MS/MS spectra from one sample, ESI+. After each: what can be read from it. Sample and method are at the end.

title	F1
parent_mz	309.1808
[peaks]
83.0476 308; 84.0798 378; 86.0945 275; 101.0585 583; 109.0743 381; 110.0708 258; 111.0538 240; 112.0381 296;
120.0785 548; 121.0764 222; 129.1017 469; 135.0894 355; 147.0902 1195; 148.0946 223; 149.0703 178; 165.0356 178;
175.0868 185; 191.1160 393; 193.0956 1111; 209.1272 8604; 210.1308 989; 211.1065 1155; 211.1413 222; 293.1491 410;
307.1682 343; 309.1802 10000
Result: Candidate ion formulas, none certain: C16H25N2O4+ (score 0.35, explains 86%). Fragments with one fitting formula: 129.1017 C6H13N2O+. Retention 2.5 min.

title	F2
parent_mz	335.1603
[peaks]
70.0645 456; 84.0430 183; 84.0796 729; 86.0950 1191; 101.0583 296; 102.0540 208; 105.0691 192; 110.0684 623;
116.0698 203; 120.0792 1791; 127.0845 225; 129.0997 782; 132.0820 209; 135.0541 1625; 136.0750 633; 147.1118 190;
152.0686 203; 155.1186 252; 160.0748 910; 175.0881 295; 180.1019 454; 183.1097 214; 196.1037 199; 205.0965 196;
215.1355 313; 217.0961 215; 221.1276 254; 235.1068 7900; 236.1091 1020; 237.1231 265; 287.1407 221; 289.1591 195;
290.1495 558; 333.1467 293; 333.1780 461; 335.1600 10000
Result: Fragments with one fitting formula: 136.0750 C8H10NO+, 120.0792 C8H10N+, 86.0950 C5H12N+, 84.0796 C5H10N+, 70.0645 C4H8N+. Often a marker: 120.0792 (phenylalanine immonium), 86.0950 (leucine or isoleucine immonium); isomers are possible. Retention 2.6 min.

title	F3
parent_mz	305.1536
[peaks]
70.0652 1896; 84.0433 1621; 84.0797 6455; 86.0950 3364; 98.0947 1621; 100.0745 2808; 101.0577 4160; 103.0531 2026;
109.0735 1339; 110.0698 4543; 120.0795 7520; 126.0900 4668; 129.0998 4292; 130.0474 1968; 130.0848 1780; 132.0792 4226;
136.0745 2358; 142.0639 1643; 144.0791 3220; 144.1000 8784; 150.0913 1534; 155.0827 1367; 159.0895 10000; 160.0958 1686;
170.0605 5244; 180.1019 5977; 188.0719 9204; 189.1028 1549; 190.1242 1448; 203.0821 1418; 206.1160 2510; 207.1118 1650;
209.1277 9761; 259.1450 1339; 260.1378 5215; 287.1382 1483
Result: Candidate ion formulas, none certain: C13H25N2O4S+ (score 0.15, explains 90%). Losses from the precursor: CH2O2 to 259.1450. Fragments with one fitting formula: 142.0639 C10H8N+, 132.0792 C9H10N+, 120.0795 C8H10N+, 103.0531 C8H7+, 98.0947 C6H12N+, 86.0950 C5H12N+, 84.0797 C5H10N+, 84.0433 C4H6NO+, 70.0652 C4H8N+. Often a marker: 120.0795 (phenylalanine immonium), 86.0950 (leucine or isoleucine immonium), 84.0797 (lysine or pipecolate immonium); isomers are possible. Retention 2.6 min.

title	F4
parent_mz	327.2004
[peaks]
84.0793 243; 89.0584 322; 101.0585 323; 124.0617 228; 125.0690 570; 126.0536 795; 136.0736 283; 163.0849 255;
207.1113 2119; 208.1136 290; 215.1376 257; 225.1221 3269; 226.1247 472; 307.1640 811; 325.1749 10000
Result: Best ion formula, uncertain: C14H31O8+. This scan alone may not settle the call. Some main peaks are unassigned, so the spectrum may be mixed. Retention 2.6 min.

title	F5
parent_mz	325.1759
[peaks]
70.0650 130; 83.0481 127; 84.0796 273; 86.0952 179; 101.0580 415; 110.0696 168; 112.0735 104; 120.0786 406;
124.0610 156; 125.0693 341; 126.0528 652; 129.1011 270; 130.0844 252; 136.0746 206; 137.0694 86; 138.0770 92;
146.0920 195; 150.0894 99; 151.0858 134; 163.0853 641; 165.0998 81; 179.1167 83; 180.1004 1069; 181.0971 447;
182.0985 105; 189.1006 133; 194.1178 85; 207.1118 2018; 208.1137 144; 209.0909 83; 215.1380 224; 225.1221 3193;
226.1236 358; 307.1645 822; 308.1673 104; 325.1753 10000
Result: Candidate ion formulas, none certain: C16H25N2O5+ (score 0.49, explains 88%). Losses from the precursor: H2O to 307.1645. Fragments with one fitting formula: 86.0952 C5H12N+, 84.0796 C5H10N+. Retention 2.6 min.

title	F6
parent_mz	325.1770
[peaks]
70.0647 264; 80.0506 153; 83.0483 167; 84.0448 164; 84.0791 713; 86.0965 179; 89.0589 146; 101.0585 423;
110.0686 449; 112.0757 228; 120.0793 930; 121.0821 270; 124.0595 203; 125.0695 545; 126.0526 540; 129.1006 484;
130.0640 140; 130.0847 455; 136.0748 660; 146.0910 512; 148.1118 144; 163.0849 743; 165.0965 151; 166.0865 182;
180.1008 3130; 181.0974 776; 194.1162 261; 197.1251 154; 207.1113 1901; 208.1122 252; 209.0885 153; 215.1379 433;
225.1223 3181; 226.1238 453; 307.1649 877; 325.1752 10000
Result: Candidate ion formulas, none certain: C13H29N2O5S+ (score 0.53, explains 93%). If right, neutral C13H28N2O5S, [M+H]+. If C13H29N2O5S+: peaks explained: 307.1649 C13H27N2O4S+, 225.1223 C11H17N2O3+, 215.1379 C10H19N2O3+, 207.1113 C11H15N2O2+, 197.1251 C10H17N2O2+, 194.1162 C11H16NO2+, 181.0974 C6H17N2O2S+, 180.1008 C10H14NO2+, 166.0865 C6H16NO2S+, 163.0849 C9H11N2O+, 148.1118 C10H14N+, 136.0748 C8H10NO+, 130.0847 C6H12NO2+, 130.0640 C9H8N+, 129.1006 C6H13N2O+, 126.0526 C6H8NO2+, 125.0695 C6H9N2O+, 124.0595 C3H10NO4+, 120.0793 C8H10N+, 112.0757 C6H10NO+, 101.0585 C5H9O2+, 89.0589 C4H9O2+, 86.0965 C5H12N+, 84.0791 C5H10N+, 84.0448 C4H6NO+, 83.0483 C5H7O+, 70.0647 C4H8N+. Losses from the precursor: H2O to 307.1649. Retention 2.7 min.

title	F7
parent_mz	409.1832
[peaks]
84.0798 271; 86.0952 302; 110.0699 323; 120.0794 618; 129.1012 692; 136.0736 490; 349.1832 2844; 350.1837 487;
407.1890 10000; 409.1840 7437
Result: Best ion formula, uncertain: C22H25N4O4+. The call may need more than this one scan. Some main peaks are unassigned, so the spectrum may be mixed. Retention 2.7 min.

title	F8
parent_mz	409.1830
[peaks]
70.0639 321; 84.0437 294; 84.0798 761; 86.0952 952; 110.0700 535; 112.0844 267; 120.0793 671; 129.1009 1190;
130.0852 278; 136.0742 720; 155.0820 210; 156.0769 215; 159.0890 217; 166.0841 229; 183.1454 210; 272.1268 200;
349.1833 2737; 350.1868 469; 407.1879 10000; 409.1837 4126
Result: Fragments with one fitting formula: 120.0793 C8H10N+, 86.0952 C5H12N+, 84.0798 C5H10N+. Retention 2.8 min.

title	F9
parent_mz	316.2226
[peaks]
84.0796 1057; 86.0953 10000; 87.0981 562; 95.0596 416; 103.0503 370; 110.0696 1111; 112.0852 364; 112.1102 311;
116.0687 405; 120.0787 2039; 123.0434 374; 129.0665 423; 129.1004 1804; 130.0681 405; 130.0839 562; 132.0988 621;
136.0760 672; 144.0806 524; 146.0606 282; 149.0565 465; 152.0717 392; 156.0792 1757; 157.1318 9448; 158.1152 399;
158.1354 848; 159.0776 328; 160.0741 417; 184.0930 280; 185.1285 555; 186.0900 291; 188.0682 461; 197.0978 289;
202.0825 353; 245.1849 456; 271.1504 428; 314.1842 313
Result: [M+H]+ of C15H29N3O4; a weak lead is Ala-Leu-Ile, CCC(C)C(NC(=O)C(CC(C)C)NC(=O)C(C)N)C(=O)O or something close to it. Estimated probability 0.50. Retention 2.8 min.
Peak formulas, by exact mass: 245.1849 C12H25N2O3+ | 160.0741 C10H10NO+ | 157.1318 C8H17N2O+ | 156.0792 C11H10N+ | 130.0839 C6H12NO2+ | 129.1004 C6H13N2O+ | 120.0787 C8H10N+ | 116.0687 C5H10NO2+ | 110.0696 C5H8N3+ | 95.0596 C5H7N2+ | 86.0953 C5H12N+ | 84.0796 C5H10N+

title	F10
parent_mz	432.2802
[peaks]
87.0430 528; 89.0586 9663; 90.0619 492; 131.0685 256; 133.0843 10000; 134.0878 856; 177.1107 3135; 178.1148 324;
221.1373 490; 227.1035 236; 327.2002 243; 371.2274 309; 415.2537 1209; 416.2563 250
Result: [M+NH4]+ of C18H38O10, probably Nonaethylene glycol, OCCOCCOCCOCCOCCOCCOCCOCCOCCO. Class: Organooxygen compounds. Estimated probability 0.88. Retention 2.8 min.
Chance of each structure for C18H38O10 [M+NH4]+: Nonaethylene glycol, OCCOCCOCCOCCOCCOCCOCCOCCOCCO 88% | not listed 12%
Peak formulas, by exact mass: 221.1373 C10H21O5+ from *CCOCCOCCOCCOCCO | 177.1107 C8H17O4+ from *CCOCCOCCOCCO | 133.0843 C6H13O3+ from *CCOCCOCCO | 89.0586 C4H9O2+ from *CCOCCO | 87.0430 C4H7O2+

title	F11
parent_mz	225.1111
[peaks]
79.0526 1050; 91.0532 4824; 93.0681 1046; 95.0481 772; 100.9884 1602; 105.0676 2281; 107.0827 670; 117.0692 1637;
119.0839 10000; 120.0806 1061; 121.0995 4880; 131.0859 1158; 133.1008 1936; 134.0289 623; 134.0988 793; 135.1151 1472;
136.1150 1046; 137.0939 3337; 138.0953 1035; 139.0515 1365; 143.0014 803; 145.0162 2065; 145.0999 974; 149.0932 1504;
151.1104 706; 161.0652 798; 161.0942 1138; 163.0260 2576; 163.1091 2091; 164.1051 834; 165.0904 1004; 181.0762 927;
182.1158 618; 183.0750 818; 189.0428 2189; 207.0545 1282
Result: Candidate ion formulas, none certain: C12H17O4+ (score 0.89, explains 70%). If right, neutral C12H16O4, [M+H]+. If C12H17O4+: main product ions: 165.0904 C10H13O2+, 163.1091 C11H15O+, 161.0942 C11H13O+, 151.1104 C10H15O+, 149.0932 C10H13O+, 145.0999 C11H13+, 139.0515 C11H7+, 137.0939 C9H13O+, 135.1151 C10H15+, 133.1008 C10H13+, 121.0995 C9H13+, 119.0839 C9H11+, 117.0692 C9H9+, 105.0676 C8H9+, 95.0481 C6H7O+, 93.0681 C7H9+, 91.0532 C7H7+, 79.0526 C6H7+. Losses from the precursor: CH2O2 + H2O to 161.0942, C5H8O4 to 93.0681, C6H10O4 to 79.0526. Retention 2.8 min.

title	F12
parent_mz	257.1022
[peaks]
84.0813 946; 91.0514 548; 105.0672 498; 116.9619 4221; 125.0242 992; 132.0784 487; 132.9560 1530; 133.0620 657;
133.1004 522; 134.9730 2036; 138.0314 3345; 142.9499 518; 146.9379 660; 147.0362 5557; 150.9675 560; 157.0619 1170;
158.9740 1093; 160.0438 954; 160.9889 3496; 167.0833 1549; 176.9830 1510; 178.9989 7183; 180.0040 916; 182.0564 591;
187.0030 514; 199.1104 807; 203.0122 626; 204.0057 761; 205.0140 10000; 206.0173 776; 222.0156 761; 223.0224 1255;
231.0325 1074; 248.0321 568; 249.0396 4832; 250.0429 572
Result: Reads as metal adduct ion. Estimated probability 0.71. Retention 2.9 min.

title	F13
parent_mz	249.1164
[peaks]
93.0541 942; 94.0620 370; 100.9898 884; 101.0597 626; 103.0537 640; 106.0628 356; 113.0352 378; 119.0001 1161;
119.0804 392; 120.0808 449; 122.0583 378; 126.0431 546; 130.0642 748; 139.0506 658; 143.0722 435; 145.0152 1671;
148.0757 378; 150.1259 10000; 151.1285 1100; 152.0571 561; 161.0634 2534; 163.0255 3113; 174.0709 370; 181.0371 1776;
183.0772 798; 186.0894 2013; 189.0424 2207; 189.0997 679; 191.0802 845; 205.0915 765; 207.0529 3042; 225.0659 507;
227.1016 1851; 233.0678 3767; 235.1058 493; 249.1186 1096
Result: Fragments with one fitting formula: 130.0642 C9H8N+, 103.0537 C8H7+, 101.0597 C5H9O2+, 93.0541 C3H9O3+. Retention 2.9 min.

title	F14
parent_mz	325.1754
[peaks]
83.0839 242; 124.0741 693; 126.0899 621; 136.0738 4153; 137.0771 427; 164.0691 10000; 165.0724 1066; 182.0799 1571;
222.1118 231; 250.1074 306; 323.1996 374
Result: Best ion formula, uncertain: C16H25N2O5+. The call may need more than this one scan. Estimated probability 0.72. Retention 3.0 min.
Peak formulas, by exact mass: 182.0799 C9H12NO3+ | 164.0691 C9H10NO2+ | 136.0738 C8H10NO+ | 126.0899 C7H12NO+ | 124.0741 C7H10NO+

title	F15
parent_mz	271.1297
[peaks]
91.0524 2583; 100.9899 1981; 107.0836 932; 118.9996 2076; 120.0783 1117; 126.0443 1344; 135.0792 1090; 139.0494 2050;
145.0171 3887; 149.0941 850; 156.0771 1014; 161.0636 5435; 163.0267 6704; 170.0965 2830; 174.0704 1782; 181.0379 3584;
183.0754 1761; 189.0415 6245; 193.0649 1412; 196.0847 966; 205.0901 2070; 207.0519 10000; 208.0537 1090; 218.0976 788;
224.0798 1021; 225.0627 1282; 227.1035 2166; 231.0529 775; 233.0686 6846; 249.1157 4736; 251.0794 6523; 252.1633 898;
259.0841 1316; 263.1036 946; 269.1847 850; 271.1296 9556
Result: Probably not a sample metabolite as such: calcium adduct ion, CaC9H24N2O3Na+. Estimated probability 0.52. Retention 3.0 min.

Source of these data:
Sample origin: Homo sapiens
Acquired on: maXis
This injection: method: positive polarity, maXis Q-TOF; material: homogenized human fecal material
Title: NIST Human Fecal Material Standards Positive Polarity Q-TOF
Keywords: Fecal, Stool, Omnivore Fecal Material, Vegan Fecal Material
